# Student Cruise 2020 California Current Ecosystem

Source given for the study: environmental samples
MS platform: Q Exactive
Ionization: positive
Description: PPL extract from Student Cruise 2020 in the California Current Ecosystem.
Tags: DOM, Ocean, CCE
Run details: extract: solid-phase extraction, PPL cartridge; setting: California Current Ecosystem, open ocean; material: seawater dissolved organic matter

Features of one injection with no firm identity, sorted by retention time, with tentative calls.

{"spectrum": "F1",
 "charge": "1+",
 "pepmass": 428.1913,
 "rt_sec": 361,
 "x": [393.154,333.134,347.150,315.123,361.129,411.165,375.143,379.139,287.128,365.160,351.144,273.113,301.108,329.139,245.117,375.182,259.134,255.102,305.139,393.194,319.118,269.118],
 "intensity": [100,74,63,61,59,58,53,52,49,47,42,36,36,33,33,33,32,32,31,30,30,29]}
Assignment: Ion C20H30NO9+, likely [M+NH4]+ of C20H26O9; structure open.
Peaks: 379.139 C19H23O8+ loss of CH7NO | 365.160 C19H25O7+ loss of CH5NO2 | 361.129 C19H21O7+ loss of CH9NO2 | 351.144 C18H23O7+ loss of C2H7NO2 | 347.150 C19H23O6+ loss of CH7NO3 | 333.134 C18H21O6+ loss of C2H9NO3 | 329.139 C19H21O5+ loss of CH9NO4 | 319.118 C17H19O6+ | 315.123 C18H19O5+ | 305.139 C17H21O5+ | 301.108 C17H17O5+ | 287.128 C17H19O4+ | 269.118 C17H17O3+ | 259.134 C16H19O3+ | 245.117 C15H17O3+

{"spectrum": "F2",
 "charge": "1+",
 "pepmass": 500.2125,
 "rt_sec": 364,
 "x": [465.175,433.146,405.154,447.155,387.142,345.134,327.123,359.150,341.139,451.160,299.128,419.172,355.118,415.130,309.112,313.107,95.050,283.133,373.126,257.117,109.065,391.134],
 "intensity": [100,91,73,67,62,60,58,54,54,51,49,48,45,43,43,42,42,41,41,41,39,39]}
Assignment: Composition C23H34NO11+; not identified further. A better scan would help confirm this.

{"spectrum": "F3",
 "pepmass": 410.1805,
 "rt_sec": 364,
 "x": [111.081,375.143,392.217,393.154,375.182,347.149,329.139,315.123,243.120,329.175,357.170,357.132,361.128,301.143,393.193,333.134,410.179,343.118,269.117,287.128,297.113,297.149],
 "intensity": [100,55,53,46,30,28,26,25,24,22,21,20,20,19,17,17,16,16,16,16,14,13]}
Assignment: Ion C20H28NO8+, likely [M+NH4]+ of C20H24O8; structure open.

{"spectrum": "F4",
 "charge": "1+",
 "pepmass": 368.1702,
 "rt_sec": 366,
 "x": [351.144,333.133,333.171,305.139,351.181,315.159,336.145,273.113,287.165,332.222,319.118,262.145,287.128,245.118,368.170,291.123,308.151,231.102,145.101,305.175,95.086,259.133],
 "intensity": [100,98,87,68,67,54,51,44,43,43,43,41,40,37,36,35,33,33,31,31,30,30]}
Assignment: Composition C18H26NO7+; not identified further.
Peaks: 368.170 C18H26NO7+ (precursor) | 336.145 C17H22NO6+ loss of CH4O | 333.133 C18H21O6+ loss of H2O + NH3 | 319.118 C17H19O6+ loss of CH7NO | 308.151 C16H22NO5+ loss of C2H4O2 | 305.139 C17H21O5+ loss of CH5NO2 | 291.123 C16H19O5+ loss of C2H7NO2 | 287.128 C17H19O4+ loss of CH7NO3 | 273.113 C16H17O4+ loss of C2H9NO3 | 262.145 C15H20NO3+ | 259.133 C16H19O3+ | 245.118 C15H17O3+ | 231.102 C14H15O3+ | 145.101 C11H13+ | 95.086 C7H11+

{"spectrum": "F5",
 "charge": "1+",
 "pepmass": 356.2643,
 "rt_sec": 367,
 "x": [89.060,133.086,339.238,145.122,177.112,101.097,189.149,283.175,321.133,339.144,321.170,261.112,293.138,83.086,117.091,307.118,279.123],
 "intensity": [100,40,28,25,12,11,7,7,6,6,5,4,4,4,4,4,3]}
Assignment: Tentatively CCCCOCCOCCOCCOCCOCCOCCO or a related isomer (C16H34O7, [M+NH4]+).
Chance of each structure for C16H34O7 [M+NH4]+: CCCCOCCOCCOCCOCCOCCOCCO, p=35% | CC(C)COCCOCCOCCOCCOCCOCCO, p=3% | other, p=62%
Peaks: 339.238 C16H35O7+ loss of NH3 | 283.175 C12H27O7+ loss of C4H11N | 189.149 C10H21O3+ | 177.112 C8H17O4+ | 145.122 C8H17O2+ | 133.086 C6H13O3+ | 101.097 C6H13O+ | 89.060 C4H9O2+

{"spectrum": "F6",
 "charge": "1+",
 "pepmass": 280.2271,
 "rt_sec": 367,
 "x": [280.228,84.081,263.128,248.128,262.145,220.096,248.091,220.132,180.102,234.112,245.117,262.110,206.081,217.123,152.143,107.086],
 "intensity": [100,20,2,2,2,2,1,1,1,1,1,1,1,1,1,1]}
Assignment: Ion formula probably C17H30NO2+.
Peaks: 280.228 C17H30NO2+ (precursor) | 180.102 C10H14NO2+ | 84.081 C5H10N+

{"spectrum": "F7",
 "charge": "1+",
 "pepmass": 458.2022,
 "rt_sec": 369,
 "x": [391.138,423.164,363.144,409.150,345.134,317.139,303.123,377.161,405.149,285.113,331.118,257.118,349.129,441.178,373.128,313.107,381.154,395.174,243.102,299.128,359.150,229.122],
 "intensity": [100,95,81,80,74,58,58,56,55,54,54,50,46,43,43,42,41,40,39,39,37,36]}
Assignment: Ion C21H32NO10+, likely [M+NH4]+ of C21H28O10; structure open.
Peaks: 441.178 C21H29O10+ loss of NH3 | 409.150 C20H25O9+ loss of CH7NO | 377.161 C20H25O7+ loss of CH7NO3 | 373.128 C20H21O7+ loss of CH11NO3 | 363.144 C19H23O7+ loss of C2H9NO3 | 359.150 C20H23O6+ loss of CH9NO4 | 349.129 C18H21O7+ | 345.134 C19H21O6+ | 331.118 C18H19O6+ | 317.139 C18H21O5+ | 313.107 C18H17O5+ | 299.128 C18H19O4+ | 243.102 C15H15O3+ | 229.122 C15H17O2+

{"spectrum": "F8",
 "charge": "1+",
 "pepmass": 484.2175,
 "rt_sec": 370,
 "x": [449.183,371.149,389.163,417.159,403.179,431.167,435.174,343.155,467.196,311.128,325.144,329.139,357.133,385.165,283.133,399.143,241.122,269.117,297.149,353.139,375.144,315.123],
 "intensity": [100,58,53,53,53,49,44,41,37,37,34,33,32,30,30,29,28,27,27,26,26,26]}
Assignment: Composition C23H34NO10+; not identified further.

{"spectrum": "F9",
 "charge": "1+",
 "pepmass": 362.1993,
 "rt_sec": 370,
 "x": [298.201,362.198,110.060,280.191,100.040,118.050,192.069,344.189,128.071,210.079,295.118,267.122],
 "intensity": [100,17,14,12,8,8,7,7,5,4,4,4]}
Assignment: Ranked ion formulas (unconfirmed): C17H32NO5S+, score 0.51. Top candidate: [M+H]+ of C17H31NO5S. If C17H32NO5S+: fragments: 298.201 C16H28NO4+, 280.191 C16H26NO3+, 210.079 C7H16NO4S+, 192.069 C7H14NO3S+, 128.071 C6H10NO2+, 118.050 C4H8NO3+, 110.060 C6H8NO+, 100.040 C4H6NO2+.

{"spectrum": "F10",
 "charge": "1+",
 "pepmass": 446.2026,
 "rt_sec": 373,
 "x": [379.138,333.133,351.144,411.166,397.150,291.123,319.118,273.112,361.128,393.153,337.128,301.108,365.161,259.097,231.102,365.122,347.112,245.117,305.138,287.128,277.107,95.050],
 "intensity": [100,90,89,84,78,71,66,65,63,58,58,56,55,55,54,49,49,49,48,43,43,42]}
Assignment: Ion C20H32NO10+, likely [M+NH4]+ of C20H28O10; structure open.
Peaks: 411.166 C20H27O9+ loss of H2O + NH3 | 397.150 C19H25O9+ loss of CH7NO | 365.161 C19H25O7+ loss of CH7NO3 | 351.144 C18H23O7+ loss of C2H9NO3 | 337.128 C17H21O7+ | 305.138 C17H21O5+ | 301.108 C17H17O5+ | 287.128 C17H19O4+ | 231.102 C14H15O3+ | 95.050 C6H7O+

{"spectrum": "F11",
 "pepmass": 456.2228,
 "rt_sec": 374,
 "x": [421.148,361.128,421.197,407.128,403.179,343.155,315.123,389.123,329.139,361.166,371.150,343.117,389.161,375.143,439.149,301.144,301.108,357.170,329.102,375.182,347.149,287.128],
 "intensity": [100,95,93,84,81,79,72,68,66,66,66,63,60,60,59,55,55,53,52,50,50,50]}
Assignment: Composition C22H34NO9+; not identified further.

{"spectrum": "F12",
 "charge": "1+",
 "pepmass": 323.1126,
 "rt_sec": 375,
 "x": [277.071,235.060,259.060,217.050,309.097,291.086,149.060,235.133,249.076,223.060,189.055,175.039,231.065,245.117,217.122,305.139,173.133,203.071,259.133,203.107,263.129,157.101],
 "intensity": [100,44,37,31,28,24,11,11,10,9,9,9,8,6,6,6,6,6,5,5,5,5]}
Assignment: Ion C16H19O7+, likely [M+H]+ of C16H18O7; structure open.
Peaks: 291.086 C15H15O6+ loss of CH4O | 277.071 C14H13O6+ loss of C2H6O | 259.060 C14H11O5+ loss of C2H8O2 | 249.076 C13H13O5+ loss of C3H6O2 | 235.133 C14H19O3+ loss of C2O4 | 235.060 C12H11O5+ loss of C4H8O2 | 223.060 C11H11O5+ | 217.050 C12H9O4+ | 203.107 C13H15O2+ | 203.071 C12H11O3+ | 189.055 C11H9O3+ | 175.039 C10H7O3+ | 173.133 C13H17+ | 157.101 C12H13+ | 149.060 C9H9O2+

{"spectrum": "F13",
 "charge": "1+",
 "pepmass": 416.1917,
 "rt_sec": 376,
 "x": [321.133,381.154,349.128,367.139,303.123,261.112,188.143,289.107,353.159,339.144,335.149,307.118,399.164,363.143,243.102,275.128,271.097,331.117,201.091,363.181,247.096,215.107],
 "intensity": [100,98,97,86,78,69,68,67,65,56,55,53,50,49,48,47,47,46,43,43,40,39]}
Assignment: Composition C19H30NO9+; not identified further.

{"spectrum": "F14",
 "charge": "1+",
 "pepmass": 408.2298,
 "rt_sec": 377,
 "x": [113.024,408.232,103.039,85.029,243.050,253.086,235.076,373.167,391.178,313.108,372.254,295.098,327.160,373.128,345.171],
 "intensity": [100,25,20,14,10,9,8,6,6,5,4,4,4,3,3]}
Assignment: Ranked ion formulas (unconfirmed): C22H35NO4P+, score 0.24. Fragments with one fitting formula: 113.024 C5H5O3+, 103.039 C4H7O3+, 85.029 C4H5O2+.

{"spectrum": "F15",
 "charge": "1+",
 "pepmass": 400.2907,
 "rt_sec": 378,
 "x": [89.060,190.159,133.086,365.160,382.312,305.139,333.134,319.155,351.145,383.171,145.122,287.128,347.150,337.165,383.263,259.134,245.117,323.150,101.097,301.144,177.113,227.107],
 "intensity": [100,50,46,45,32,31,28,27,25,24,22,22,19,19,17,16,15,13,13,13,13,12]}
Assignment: Ion formula probably C18H42NO8+. This spectrum alone may not be enough to confirm it.

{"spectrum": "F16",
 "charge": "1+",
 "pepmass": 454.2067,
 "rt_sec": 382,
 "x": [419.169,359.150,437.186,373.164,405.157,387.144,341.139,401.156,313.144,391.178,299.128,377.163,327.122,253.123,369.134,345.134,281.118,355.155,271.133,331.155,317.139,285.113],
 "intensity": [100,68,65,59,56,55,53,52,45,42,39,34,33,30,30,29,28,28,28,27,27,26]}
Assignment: Ion C22H32NO9+, likely [M+NH4]+ of C22H28O9; structure open.
Peaks: 405.157 C21H25O8+ loss of CH7NO | 387.144 C21H23O7+ loss of CH9NO2 | 369.134 C21H21O6+ loss of CH11NO3 | 359.150 C20H23O6+ loss of C2H9NO3 | 355.155 C21H23O5+ loss of CH9NO4 | 345.134 C19H21O6+ | 341.139 C20H21O5+ | 331.155 C19H23O5+ | 317.139 C18H21O5+ | 313.144 C19H21O4+ | 271.133 C17H19O3+

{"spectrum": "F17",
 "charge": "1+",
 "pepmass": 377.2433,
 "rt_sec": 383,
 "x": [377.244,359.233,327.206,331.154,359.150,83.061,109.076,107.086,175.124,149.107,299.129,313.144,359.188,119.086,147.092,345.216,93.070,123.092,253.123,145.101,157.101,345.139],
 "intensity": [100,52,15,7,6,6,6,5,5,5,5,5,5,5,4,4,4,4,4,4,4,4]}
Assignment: Ion C21H33N2O4+, likely [M+H]+ of C21H32N2O4; structure open.

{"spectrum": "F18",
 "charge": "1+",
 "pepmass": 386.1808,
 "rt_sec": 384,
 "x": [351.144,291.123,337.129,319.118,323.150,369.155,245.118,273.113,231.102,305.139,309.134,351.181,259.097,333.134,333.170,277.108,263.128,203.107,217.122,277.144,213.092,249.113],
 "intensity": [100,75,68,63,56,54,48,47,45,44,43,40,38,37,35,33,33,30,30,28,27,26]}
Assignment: Ion C18H28NO8+, likely [M+NH4]+ of C18H24O8; structure open.
Peaks: 369.155 C18H25O8+ loss of NH3 | 337.129 C17H21O7+ loss of CH7NO | 333.134 C18H21O6+ loss of 2 H2O + NH3 | 323.150 C17H23O6+ loss of CH5NO2 | 319.118 C17H19O6+ loss of CH9NO2 | 309.134 C16H21O6+ loss of C2H7NO2 | 305.139 C17H21O5+ loss of CH7NO3 | 291.123 C16H19O5+ loss of C2H9NO3 | 277.144 C16H21O4+ | 277.108 C15H17O5+ | 273.113 C16H17O4+ | 263.128 C15H19O4+ | 259.097 C15H15O4+ | 249.113 C14H17O4+ | 245.118 C15H17O3+ | 217.122 C14H17O2+ | 203.107 C13H15O2+

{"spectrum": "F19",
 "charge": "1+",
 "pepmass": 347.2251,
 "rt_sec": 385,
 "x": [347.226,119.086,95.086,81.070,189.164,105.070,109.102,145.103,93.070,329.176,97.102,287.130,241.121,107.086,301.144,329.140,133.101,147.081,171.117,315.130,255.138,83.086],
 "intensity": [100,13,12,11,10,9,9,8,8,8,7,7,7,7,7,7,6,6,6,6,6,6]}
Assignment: Ion formula probably C17H32NO6+. What was isolated is the M+1 isotope of that ion.

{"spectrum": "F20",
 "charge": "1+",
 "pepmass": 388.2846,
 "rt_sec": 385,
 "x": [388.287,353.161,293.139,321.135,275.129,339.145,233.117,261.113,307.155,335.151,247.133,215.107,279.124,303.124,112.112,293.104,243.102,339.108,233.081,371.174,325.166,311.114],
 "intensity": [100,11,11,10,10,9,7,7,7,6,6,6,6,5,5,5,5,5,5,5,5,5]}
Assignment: Ion formula probably C24H38NO3+.

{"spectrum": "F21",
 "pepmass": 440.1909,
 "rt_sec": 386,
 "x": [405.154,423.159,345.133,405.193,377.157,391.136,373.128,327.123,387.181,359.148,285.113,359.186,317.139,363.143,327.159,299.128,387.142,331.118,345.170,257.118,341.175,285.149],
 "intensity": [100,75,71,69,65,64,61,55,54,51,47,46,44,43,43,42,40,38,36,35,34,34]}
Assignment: Ion C21H30NO9+, likely [M+NH4]+ of C21H26O9; structure open.

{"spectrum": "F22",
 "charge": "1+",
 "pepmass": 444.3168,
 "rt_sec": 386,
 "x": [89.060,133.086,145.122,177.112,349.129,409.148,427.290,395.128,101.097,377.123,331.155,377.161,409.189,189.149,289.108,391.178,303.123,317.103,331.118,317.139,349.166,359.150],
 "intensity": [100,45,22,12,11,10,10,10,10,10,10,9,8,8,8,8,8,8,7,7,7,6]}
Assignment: Ion formula probably C20H46NO9+. This spectrum alone may not be enough to confirm it.
Chance of each structure for C20H42O9 [M+NH4]+: CCCOCCOCCOCCOCCOCCOCCOCCOCCOC, p=7% | COCCOCCOCCOCCOCCOCCOCCOCCOC(C)C, p=4% | other, p=89%
Peaks: 189.149 C10H21O3+ | 177.112 C8H17O4+ | 145.122 C8H17O2+ | 133.086 C6H13O3+ | 101.097 C6H13O+ | 89.060 C4H9O2+
